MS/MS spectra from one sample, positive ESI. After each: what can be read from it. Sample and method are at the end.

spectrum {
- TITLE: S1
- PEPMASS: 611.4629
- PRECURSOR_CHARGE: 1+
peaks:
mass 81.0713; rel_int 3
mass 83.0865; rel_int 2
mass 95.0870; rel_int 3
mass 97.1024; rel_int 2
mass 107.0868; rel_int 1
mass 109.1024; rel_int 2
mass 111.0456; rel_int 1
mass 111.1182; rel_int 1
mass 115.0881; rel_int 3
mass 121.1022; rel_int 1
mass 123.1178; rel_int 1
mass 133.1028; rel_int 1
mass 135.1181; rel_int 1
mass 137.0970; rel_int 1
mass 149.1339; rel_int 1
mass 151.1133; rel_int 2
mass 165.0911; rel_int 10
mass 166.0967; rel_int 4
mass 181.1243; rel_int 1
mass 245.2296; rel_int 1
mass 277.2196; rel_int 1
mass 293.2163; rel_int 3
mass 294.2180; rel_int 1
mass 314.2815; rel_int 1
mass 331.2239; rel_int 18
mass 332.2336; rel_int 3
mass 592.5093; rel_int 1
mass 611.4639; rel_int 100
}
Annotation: Best ion formula, uncertain: C37H64NaO5+. RT = 428 s.
Annotated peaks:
  m/z 83.0865 C6H11+
  m/z 97.1024 C7H13+
  m/z 107.0868 C8H11+
  m/z 121.1022 C9H13+
  m/z 123.1178 C9H15+
  m/z 135.1181 C10H15+
  m/z 137.0970 C9H13O+
  m/z 165.0911 C10H13O2+
  m/z 331.2239 C19H32NaO3+
  m/z 611.4639 precursor

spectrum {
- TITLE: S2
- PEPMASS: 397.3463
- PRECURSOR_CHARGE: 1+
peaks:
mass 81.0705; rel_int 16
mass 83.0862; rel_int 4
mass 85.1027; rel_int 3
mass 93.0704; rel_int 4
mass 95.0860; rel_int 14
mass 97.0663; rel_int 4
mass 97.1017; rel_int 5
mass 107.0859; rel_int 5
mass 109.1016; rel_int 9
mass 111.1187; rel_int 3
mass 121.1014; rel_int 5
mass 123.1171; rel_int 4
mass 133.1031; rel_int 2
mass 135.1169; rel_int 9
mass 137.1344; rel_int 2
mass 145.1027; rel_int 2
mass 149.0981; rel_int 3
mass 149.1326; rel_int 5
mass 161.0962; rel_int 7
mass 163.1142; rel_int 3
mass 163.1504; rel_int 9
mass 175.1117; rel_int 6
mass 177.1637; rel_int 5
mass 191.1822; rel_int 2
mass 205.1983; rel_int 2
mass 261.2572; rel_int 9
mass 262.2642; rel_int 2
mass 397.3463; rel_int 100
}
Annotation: C28H45O+; most likely C28H44O as [M+H]+. No structure assigned. RT = 422 s.
Annotated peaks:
  m/z 81.0705 C6H9+
  m/z 83.0862 C6H11+
  m/z 93.0704 C7H9+
  m/z 95.0860 C7H11+
  m/z 97.1017 C7H13+
  m/z 107.0859 C8H11+
  m/z 109.1016 C8H13+
  m/z 121.1014 C9H13+
  m/z 123.1171 C9H15+
  m/z 135.1169 C10H15+
  m/z 149.1326 C11H17+
  m/z 161.0962 C11H13O+
  m/z 175.1117 C12H15O+
  m/z 177.1637 C13H21+
  m/z 261.2572 C19H33+ (C9H12O lost)
  m/z 397.3463 precursor
Candidates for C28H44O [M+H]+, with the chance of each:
  campesta-3,5-dien-7-one, CC(C)C(C)CCC(C)C1CCC2C3C(=O)C=C4C=CCCC4(C)C3CCC12C (0.10)
  not listed (0.90)

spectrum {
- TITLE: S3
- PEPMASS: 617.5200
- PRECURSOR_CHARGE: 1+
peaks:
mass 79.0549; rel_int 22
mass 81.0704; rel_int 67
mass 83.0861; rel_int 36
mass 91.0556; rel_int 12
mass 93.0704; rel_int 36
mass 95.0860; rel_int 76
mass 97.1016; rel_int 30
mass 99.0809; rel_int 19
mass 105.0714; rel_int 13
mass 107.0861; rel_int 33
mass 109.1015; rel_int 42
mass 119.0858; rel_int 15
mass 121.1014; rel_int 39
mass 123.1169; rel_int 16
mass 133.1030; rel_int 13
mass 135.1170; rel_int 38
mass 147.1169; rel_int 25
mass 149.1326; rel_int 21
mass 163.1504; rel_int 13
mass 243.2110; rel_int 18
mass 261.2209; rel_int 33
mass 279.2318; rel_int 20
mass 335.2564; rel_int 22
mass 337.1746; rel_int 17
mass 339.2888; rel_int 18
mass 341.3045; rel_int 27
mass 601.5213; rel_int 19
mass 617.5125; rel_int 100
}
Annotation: By mass alone: 149.1326 C11H17+, 147.1169 C11H15+, 135.1170 C10H15+, 123.1169 C9H15+, 121.1014 C9H13+, 119.0858 C9H11+, 109.1015 C8H13+, 107.0861 C8H11+, 99.0809 C6H11O+, 97.1016 C7H13+, 95.0860 C7H11+, 93.0704 C7H9+, 83.0861 C6H11+, 81.0704 C6H9+, 79.0549 C6H7+. RT = 432 s

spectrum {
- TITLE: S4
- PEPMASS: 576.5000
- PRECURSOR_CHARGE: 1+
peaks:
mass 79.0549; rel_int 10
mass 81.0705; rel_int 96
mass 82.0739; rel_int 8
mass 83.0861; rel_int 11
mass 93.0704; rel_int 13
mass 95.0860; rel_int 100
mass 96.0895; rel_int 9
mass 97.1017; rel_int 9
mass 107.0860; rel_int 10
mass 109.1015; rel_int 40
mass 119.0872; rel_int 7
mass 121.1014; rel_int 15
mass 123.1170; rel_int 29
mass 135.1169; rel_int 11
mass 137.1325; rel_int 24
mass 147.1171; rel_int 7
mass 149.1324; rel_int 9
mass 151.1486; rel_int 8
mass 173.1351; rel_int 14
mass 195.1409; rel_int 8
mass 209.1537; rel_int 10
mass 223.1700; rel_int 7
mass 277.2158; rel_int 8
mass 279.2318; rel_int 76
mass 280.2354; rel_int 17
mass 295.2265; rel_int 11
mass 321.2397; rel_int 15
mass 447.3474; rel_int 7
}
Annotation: C36H66NO4+; most likely C36H62O4 as [M+NH4]+. No structure assigned. A better scan would help confirm this. RT = 424 s.
Annotated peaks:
  m/z 79.0549 C6H7+
  m/z 81.0705 C6H9+
  m/z 83.0861 C6H11+
  m/z 93.0704 C7H9+
  m/z 95.0860 C7H11+
  m/z 97.1017 C7H13+
  m/z 107.0860 C8H11+
  m/z 109.1015 C8H13+
  m/z 121.1014 C9H13+
  m/z 123.1170 C9H15+
  m/z 135.1169 C10H15+
  m/z 137.1325 C10H17+
  m/z 147.1171 C11H15+
  m/z 149.1324 C11H17+
  m/z 151.1486 C11H19+
  m/z 209.1537 C13H21O2+
  m/z 223.1700 C14H23O2+
  m/z 277.2158 C18H29O2+
  m/z 279.2318 C18H31O2+
  m/z 295.2265 C18H31O3+
  m/z 447.3474 C28H47O4+ (C8H19N lost)
Candidates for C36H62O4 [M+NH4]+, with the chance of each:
  CCCCCC=CCC=CCCCCCCCC(=O)OC(C=CC=CCCCCCCCC(=O)O)CCCCC (0.12)
  CCCCCC=CCC=CCCCCCCCC(=O)OC(CC=CCC=CCCCCCCCC(=O)O)CCC (0.08)
  FAHFA 18:2/18:2, CCCCCC=CCC=CCCCCCCCC(=O)OC(C=CCC=CCCCCC)CCCCCCC(=O)O (0.05)
  not listed (0.75)

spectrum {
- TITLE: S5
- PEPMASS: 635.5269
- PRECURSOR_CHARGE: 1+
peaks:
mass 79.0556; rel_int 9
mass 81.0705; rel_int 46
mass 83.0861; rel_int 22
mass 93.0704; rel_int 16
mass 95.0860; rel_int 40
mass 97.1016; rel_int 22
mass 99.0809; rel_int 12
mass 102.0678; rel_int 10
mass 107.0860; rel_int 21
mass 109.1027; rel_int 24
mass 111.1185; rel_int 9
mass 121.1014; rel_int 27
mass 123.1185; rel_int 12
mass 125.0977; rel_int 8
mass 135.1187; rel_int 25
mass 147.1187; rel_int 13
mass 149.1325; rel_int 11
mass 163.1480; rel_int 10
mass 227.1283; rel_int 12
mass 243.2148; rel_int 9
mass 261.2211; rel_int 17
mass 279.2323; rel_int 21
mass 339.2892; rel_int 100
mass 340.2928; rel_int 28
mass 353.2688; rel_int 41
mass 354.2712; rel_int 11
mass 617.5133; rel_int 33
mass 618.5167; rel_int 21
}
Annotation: Best ion formula, uncertain: C39H71O6+. RT = 433 s.
Annotated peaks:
  m/z 81.0705 C6H9+
  m/z 83.0861 C6H11+
  m/z 93.0704 C7H9+
  m/z 95.0860 C7H11+
  m/z 97.1016 C7H13+
  m/z 99.0809 C6H11O+
  m/z 107.0860 C8H11+
  m/z 121.1014 C9H13+
  m/z 149.1325 C11H17+
  m/z 163.1480 C12H19+
  m/z 227.1283 C12H19O4+
  m/z 261.2211 C18H29O+
  m/z 279.2323 C18H31O2+
  m/z 339.2892 C21H39O3+
  m/z 353.2688 C21H37O4+
  m/z 617.5133 C39H69O5+ (H2O lost)

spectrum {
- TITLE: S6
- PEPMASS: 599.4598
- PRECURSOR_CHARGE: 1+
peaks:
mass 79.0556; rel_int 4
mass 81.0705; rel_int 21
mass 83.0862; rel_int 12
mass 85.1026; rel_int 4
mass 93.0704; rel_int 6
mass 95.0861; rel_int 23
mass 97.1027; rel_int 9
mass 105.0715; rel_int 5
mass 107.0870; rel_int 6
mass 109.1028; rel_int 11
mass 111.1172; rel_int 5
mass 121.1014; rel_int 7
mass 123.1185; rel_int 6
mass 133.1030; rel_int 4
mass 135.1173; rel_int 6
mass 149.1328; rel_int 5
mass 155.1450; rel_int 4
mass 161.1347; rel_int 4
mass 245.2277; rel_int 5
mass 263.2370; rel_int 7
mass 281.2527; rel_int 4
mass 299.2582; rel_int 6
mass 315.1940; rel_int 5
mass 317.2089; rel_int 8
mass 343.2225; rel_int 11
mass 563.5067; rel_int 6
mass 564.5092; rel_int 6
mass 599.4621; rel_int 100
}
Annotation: By mass alone: 149.1328 C11H17+, 135.1173 C10H15+, 121.1014 C9H13+, 111.1172 C8H15+, 95.0861 C7H11+, 93.0704 C7H9+, 83.0862 C6H11+, 81.0705 C6H9+. RT = 425 s

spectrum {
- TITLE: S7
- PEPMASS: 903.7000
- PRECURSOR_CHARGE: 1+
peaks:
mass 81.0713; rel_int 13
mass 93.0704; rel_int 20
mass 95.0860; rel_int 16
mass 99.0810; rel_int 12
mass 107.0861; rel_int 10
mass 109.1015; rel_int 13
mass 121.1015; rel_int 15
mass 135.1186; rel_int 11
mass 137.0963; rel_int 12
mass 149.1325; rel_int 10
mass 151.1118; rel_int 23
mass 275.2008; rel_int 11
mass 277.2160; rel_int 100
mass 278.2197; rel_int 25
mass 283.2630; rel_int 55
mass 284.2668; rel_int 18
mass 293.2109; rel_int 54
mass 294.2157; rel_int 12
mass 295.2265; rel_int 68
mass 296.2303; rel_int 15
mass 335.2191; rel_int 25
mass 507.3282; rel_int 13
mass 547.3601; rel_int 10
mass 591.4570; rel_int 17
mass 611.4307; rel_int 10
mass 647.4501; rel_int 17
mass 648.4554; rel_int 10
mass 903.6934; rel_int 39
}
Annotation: Tentatively CCCCCCCCCCCCCCCC(=O)OCCOCCOCCOCCOCCOCCOCCOCCOCCOCCOc1ccc(CCCCCCCC)cc1 or a related isomer (C50H92O12, [M+NH4]+). What was isolated is the M+1 isotope of that ion. RT = 422 s

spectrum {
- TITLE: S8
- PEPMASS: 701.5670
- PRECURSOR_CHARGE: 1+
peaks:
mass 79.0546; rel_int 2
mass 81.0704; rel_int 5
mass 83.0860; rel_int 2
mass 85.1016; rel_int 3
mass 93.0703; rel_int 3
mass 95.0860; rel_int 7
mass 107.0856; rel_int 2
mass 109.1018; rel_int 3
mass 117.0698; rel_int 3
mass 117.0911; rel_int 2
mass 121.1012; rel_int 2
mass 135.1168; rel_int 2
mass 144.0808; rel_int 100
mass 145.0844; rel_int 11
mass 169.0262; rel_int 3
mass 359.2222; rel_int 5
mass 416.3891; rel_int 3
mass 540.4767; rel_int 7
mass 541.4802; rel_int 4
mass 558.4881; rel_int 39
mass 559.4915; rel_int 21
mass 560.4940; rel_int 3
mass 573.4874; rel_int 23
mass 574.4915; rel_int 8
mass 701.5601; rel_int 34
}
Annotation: By mass alone: 144.0808 C10H10N+, 95.0860 C7H11+, 81.0704 C6H9+. RT = 432 s

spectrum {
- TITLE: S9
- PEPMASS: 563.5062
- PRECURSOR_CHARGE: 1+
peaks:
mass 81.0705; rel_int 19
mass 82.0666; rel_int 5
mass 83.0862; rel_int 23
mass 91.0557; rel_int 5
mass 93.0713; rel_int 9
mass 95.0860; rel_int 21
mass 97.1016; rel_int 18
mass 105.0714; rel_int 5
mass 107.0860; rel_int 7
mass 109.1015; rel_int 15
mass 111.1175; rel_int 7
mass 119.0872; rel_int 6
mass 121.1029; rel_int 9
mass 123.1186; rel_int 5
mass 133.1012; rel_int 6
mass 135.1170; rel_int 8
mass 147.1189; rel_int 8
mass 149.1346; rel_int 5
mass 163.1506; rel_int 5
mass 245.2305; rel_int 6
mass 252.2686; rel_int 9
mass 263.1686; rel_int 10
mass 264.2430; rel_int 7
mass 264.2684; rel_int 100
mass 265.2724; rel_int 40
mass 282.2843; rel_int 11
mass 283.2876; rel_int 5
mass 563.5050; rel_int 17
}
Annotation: By mass alone: 135.1170 C10H15+, 133.1012 C10H13+, 111.1175 C8H15+, 109.1015 C8H13+, 107.0860 C8H11+, 97.1016 C7H13+, 95.0860 C7H11+, 83.0862 C6H11+, 81.0705 C6H9+. RT = 426 s

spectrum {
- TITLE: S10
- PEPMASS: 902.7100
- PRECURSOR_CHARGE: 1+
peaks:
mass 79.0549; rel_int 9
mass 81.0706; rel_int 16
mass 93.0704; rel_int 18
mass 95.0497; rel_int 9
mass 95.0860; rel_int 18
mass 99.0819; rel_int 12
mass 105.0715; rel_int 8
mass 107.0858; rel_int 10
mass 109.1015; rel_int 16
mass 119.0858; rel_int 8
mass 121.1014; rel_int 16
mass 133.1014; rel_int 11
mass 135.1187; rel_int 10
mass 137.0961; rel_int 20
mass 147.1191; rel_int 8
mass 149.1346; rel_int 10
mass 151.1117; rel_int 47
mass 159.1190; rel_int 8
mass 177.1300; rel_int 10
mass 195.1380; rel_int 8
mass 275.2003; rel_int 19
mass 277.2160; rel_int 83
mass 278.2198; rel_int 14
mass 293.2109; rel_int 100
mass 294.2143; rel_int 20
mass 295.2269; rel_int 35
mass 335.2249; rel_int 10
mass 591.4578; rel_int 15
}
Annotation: By mass alone: 133.1014 C10H13+, 121.1014 C9H13+, 119.0858 C9H11+, 109.1015 C8H13+, 107.0858 C8H11+, 95.0860 C7H11+, 95.0497 C6H7O+, 93.0704 C7H9+, 81.0706 C6H9+, 79.0549 C6H7+. RT = 429 s

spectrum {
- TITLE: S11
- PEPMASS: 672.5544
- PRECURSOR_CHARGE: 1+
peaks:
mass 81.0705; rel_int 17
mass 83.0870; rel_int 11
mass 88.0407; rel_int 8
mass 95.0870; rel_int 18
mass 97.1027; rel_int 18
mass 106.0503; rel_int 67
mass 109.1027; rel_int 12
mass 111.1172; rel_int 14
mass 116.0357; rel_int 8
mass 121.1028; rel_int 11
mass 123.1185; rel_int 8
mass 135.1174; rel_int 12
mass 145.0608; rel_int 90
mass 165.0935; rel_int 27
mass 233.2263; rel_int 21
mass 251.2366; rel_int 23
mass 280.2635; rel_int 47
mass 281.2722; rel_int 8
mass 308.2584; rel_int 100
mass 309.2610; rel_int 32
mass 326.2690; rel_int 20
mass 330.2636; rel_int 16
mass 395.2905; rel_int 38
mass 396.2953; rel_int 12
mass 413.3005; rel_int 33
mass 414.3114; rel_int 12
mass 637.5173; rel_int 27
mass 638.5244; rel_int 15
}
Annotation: Tentatively CC(C)CCCCCCCCCCCC(=O)OC(CCCCCCCCCCCC(C)C)CC(=O)NCC(=O)NC(CO)C(=O)O or a related isomer (C37H70N2O7, [M+NH4]+). Class: Carboxylic acids and derivatives. RT = 421 s.
Annotated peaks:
  m/z 81.0705 C6H9+
  m/z 106.0503 C3H8NO3+
  m/z 111.1172 C8H15+
  m/z 135.1174 C10H15+
  m/z 145.0608 C5H9N2O3+
  m/z 233.2263 C17H29+
  m/z 251.2366 C17H31O+
  m/z 280.2635 C18H34NO+
  m/z 308.2584 C19H34NO2+
  m/z 326.2690 C19H36NO3+
  m/z 330.2636 C18H36NO4+
  m/z 413.3005 C22H41N2O5+
  m/z 637.5173 C37H69N2O6+ (H2O + NH3 lost)
  m/z 638.5244 C37H70N2O6+•
Candidates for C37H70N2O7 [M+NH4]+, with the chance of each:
  CC(C)CCCCCCCCCCCC(=O)OC(CCCCCCCCCCCC(C)C)CC(=O)NCC(=O)NC(CO)C(=O)O (0.20)
  not listed (0.80)

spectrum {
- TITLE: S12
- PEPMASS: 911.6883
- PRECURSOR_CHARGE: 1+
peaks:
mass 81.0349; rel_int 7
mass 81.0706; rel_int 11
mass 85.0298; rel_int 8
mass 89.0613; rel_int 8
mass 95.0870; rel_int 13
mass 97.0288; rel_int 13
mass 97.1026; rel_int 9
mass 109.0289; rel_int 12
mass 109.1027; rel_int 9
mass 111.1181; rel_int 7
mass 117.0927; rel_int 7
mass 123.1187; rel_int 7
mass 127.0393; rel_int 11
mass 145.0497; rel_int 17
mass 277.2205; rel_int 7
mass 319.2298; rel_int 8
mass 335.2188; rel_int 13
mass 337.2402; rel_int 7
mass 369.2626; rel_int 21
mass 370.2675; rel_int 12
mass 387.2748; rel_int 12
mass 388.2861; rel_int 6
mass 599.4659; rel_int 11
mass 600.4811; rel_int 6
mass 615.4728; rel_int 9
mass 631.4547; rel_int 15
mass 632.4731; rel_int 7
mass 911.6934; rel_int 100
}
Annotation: By mass alone: 127.0393 C6H7O3+, 109.0289 C6H5O2+, 97.0288 C5H5O2+, 81.0706 C6H9+. RT = 425 s

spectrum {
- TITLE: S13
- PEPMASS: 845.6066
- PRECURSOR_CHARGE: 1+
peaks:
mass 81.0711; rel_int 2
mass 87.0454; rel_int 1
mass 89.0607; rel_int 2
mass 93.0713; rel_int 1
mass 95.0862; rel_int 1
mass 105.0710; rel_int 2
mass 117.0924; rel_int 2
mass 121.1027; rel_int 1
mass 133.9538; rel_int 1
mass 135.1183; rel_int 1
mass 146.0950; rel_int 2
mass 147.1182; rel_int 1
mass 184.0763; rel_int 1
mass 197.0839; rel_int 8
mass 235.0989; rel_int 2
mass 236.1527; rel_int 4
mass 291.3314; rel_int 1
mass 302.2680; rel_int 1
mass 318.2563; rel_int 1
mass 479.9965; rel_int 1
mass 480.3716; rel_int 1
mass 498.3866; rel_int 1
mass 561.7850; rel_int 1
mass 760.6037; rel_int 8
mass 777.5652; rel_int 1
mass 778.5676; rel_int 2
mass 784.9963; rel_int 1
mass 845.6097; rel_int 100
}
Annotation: By mass alone: 105.0710 C8H9+, 95.0862 C7H11+, 89.0607 C4H9O2+. Often a marker: 89.0607 (polyethylene glycol unit); isomers are possible. RT = 431 s

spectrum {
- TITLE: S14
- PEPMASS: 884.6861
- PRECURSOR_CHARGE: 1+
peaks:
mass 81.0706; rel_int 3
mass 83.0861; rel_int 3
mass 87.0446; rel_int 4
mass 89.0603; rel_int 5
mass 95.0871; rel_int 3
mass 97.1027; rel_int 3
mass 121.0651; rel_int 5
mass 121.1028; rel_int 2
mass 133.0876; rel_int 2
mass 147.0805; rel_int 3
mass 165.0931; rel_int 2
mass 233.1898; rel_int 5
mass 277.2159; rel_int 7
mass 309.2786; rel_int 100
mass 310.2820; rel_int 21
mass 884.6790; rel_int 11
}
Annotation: C50H94NO11+; most likely C50H90O11 as [M+NH4]+. No structure assigned. Class: Benzene and substituted derivatives. RT = 428 s.
Annotated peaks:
  m/z 121.0651 C8H9O+
  m/z 233.1898 C16H25O+
  m/z 277.2159 C18H29O2+
  m/z 309.2786 C20H37O2+
  m/z 884.6790 precursor
Candidates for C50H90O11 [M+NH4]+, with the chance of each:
  CCCCCCCCC=CCCCCCCCC(=O)OCCOCCOCCOCCOCCOCCOCCOCCOCCOc1ccc(CCCCCCCC)cc1 (in silico) (0.20)
  not listed (0.80)

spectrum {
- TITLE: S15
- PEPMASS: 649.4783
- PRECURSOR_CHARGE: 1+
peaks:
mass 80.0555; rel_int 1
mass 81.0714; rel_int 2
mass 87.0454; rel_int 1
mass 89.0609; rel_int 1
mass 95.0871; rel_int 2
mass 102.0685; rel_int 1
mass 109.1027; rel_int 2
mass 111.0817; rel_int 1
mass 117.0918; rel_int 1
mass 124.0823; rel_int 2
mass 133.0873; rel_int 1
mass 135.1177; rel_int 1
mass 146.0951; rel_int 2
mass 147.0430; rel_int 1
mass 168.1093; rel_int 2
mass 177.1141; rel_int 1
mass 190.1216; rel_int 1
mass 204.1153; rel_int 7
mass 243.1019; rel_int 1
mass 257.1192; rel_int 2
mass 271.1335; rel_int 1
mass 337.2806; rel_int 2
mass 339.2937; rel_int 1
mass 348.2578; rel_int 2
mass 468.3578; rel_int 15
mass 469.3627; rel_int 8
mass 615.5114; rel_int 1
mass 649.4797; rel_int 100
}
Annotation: By mass alone: 135.1177 C10H15+, 117.0918 C6H13O2+. RT = 425 s

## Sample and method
Organism: Zea mays
MS platform: Q-Exactive
Method: Q-Exactive LC-MS/MS
Health: healthy
Data set: 3D-Maize I
MassIVE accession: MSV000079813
